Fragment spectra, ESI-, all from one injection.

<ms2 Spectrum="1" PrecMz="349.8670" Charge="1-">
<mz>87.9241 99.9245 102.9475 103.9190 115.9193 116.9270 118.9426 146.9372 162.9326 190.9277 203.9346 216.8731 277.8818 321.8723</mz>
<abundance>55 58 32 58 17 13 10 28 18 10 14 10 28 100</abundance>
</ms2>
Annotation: Reads as inorganic or metal-containing ion. Confidence 0.80. RT = 47 s Energy setting: 40.

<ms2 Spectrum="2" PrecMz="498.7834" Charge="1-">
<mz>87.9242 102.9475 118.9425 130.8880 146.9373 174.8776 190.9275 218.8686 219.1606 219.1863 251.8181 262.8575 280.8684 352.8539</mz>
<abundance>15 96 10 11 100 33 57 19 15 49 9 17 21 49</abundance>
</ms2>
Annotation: Reads as inorganic or metal-containing ion. Confidence 0.80. RT = 48 s Energy setting: 40.

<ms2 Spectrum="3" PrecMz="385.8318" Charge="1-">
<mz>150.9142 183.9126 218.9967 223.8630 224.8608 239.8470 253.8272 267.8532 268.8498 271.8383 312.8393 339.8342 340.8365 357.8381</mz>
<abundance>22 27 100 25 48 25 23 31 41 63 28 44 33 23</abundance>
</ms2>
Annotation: Reads as inorganic or metal-containing ion. Confidence 0.80. RT = 48 s Energy setting: 40.

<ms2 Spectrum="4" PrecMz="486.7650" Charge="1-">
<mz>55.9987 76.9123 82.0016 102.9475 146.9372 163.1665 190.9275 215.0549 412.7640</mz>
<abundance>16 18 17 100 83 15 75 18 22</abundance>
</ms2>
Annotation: Reads as inorganic or metal-containing ion. Confidence 0.80. The spectrum may be mixed. RT = 48 s Energy setting: 40.

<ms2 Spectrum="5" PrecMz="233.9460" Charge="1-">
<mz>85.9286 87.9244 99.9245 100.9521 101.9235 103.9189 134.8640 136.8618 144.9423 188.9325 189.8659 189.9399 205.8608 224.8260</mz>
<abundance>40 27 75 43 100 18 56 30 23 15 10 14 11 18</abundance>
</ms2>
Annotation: Reads as inorganic or metal-containing ion. Confidence 0.80. The spectrum may be mixed. RT = 48 s Energy setting: 40.

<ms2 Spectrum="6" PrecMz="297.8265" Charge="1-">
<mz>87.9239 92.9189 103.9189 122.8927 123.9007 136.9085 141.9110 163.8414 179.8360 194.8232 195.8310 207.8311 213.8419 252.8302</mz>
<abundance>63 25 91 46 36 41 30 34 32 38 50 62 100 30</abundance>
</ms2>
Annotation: Reads as inorganic or metal-containing ion. Confidence 0.80. RT = 48 s Energy setting: 40.

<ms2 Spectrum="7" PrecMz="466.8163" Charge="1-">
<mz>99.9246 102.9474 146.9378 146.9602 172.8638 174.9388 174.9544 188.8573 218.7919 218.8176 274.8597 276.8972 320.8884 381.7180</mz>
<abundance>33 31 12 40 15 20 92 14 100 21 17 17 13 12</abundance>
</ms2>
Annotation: Reads as inorganic or metal-containing ion. Confidence 0.65. The spectrum may be mixed. RT = 48 s Energy setting: 40.

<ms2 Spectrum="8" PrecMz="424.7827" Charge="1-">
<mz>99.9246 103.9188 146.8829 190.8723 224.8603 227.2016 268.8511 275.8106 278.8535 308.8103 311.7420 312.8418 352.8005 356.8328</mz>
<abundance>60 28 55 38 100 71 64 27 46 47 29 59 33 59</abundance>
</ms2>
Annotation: Reads as inorganic or metal-containing ion. Confidence 0.80. The spectrum may be mixed. RT = 48 s Energy setting: 40.

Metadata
Source: Edwardsiella tarda
Instrument: Agilent 6470A
Preparation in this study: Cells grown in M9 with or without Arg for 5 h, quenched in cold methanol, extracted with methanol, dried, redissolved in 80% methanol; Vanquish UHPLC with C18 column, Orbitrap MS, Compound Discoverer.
Material: Bacterial cells
Strain: ATCC 15947
Time: 5 h
Medium: M9 minimal medium
Treatment: exogenous L-arginine
Title: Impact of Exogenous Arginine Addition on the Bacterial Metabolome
